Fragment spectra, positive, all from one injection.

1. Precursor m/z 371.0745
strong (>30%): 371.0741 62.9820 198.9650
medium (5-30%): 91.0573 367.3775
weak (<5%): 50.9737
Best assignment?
Reads as inorganic or metal-containing ion. Estimated probability 0.65. Retention time: 5.9 min.

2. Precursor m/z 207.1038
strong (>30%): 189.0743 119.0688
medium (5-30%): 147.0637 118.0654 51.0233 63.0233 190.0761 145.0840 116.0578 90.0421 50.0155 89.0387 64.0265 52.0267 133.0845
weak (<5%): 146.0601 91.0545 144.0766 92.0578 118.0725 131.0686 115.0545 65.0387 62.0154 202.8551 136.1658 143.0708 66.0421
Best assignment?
Small ions: 63.0233 C5H3+, 51.0233 C4H3+. No confident formula. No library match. Retention time: 4.5 min.

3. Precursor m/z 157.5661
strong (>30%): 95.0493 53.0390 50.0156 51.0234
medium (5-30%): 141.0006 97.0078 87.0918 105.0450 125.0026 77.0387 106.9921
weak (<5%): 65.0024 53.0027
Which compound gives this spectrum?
No confident formula. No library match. Retention time: 6.8 min.

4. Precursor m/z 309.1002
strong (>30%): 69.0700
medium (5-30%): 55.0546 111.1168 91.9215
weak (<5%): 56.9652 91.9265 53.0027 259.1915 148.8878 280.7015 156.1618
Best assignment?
Tentative formulas, best first: C12H21O7S+, score 0.72. Top candidate: [M+H]+ of C12H20O7S. Assuming C12H21O7S+: fragment formulas: 111.1168 C8H15+, 69.0700 C5H9+, 55.0546 C4H7+. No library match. Retention time: 5.9 min.

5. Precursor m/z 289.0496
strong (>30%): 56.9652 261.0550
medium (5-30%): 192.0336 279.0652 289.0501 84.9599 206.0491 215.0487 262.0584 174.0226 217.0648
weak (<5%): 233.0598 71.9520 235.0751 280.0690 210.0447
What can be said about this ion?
Likely calcium adduct ion: CaC12H13N2O4+. Estimated probability 0.65. Retention time: 4.5 min.

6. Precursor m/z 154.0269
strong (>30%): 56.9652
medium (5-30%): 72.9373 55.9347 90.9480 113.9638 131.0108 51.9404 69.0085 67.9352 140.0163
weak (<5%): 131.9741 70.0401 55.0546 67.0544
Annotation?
Reads as inorganic or metal-containing ion. Estimated probability 0.80. Retention time: 1.6 min.

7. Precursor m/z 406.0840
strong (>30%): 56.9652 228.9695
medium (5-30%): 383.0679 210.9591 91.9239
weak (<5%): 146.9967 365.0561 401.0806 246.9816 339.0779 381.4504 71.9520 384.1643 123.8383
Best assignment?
Reads as inorganic or metal-containing ion. Estimated probability 0.80. Retention time: 5.9 min.

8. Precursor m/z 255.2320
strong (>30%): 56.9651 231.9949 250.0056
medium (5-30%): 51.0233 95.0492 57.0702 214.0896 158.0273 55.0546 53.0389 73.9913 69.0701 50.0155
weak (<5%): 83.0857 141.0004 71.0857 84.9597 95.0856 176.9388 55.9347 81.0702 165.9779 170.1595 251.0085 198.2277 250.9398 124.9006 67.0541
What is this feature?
Tentative composition C16H31O2+. This spectrum alone may not be enough to confirm it. Much of the strong signal is not assigned to this ion. Retention time: 4.8 min.

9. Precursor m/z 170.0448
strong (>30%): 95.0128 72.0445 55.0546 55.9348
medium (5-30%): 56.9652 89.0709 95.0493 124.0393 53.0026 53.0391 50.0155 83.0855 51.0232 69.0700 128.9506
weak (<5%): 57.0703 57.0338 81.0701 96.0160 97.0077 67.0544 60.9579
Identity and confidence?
Tentatively N-(2-furoyl)glycine, O=C(O)CNC(=O)c1ccco1 (C7H7NO4, [M+H]+). Estimated probability 0.61. Retention time: 3.4 min.
Fragment ions: 51.0232 C4H3+; 53.0026 C3HO+; 53.0391 C4H5+; 55.0546 C4H7+; 57.0338 C3H5O+; 72.0445 C3H6NO+; 95.0128 C5H3O2+; 95.0493 C6H7O+; 124.0393 C6H6NO2+
Possible structures for C7H7NO4 [M+H]+ (probability): N-(2-furoyl)glycine, O=C(O)CNC(=O)c1ccco1 61%; something else 39%

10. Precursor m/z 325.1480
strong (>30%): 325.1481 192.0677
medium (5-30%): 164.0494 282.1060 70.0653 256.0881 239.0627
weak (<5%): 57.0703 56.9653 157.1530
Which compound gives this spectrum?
Tentatively CSc1ccc2c(c1)N=C(N1CCNCC1)c1ccccc1N2 (C18H20N4S, [M+H]+). Estimated probability 0.59. Retention time: 6.2 min.
Fragment ions: 57.0703 C4H9+; 70.0653 C4H8N+; 192.0677 C13H8N2+•; 282.1060 C16H16N3S+; 325.1481 C18H21N4S+ precursor
Possible structures for C18H20N4S [M+H]+ (probability): CSc1ccc2c(c1)N=C(N1CCNCC1)c1ccccc1N2 59%; something else 41%

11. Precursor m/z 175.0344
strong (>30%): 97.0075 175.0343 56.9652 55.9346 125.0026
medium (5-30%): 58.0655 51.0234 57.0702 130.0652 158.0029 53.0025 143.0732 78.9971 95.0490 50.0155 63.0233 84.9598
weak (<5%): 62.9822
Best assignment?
Small ions: 95.0490 C6H7O+, 63.0233 C5H3+. No confident formula. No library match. Retention time: 4.5 min.

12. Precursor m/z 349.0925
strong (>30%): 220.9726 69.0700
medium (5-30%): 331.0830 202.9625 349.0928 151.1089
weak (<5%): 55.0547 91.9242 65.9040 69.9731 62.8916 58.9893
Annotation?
Likely formula C12H22O8S ([M+Na]+, ion C12H22NaO8S+). Estimated probability 0.85. Retention time: 5.9 min.
Fragment ions: 55.0547 C4H7+; 69.0700 C5H9+; 151.1089 C8H16NaO+; 202.9625 C4H4NaO6S+; 220.9726 C4H6NaO7S+; 331.0830 C12H20NaO7S+; 349.0928 C12H22NaO8S+ precursor

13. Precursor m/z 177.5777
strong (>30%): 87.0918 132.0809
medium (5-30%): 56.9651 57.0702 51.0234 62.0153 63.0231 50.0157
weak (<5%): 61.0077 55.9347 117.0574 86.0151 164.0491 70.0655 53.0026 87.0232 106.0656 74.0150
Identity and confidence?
No confident formula. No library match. Retention time: 6.7 min.

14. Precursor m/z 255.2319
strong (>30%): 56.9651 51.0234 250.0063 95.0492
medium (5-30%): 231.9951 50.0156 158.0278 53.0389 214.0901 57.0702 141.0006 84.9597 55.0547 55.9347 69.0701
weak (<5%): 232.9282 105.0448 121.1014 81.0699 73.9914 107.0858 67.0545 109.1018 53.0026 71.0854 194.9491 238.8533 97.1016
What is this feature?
Tentative composition C16H31O2+. This spectrum alone may not be enough to confirm it. Much of the strong signal is not assigned to this ion. Retention time: 6.1 min.

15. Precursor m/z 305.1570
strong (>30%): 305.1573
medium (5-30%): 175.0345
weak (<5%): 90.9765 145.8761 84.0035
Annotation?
The ion is C12H26NaO7+. This ion alone may not settle the call. Retention time: 4.6 min.

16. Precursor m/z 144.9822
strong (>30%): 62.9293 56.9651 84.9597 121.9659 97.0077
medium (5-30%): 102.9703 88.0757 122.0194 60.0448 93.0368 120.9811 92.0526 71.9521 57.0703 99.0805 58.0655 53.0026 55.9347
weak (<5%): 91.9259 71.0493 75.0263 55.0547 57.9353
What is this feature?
Reads as inorganic or metal-containing ion. Estimated probability 0.80. Retention time: 4.9 min.

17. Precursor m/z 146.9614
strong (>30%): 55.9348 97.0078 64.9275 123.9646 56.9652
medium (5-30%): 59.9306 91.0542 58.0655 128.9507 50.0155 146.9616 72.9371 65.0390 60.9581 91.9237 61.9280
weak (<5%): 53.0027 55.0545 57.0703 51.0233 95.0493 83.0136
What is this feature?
Reads as inorganic or metal-containing ion. Estimated probability 0.80. Retention time: 0.8 min.

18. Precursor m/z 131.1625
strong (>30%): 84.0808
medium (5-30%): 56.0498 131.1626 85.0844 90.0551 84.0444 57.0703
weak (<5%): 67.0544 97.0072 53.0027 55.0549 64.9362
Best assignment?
No confident formula. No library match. Retention time: 1.4 min.

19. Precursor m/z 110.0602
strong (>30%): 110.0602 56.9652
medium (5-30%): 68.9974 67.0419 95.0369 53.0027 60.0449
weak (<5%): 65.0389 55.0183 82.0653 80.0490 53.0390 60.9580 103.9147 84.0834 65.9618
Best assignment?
The ion is C6H8NO+. Retention time: 1.4 min.

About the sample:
Species: Homo sapiens
Mass spectrometer: Q Exactive
Clinical group: first episode psychosis
Material: plasma
Title: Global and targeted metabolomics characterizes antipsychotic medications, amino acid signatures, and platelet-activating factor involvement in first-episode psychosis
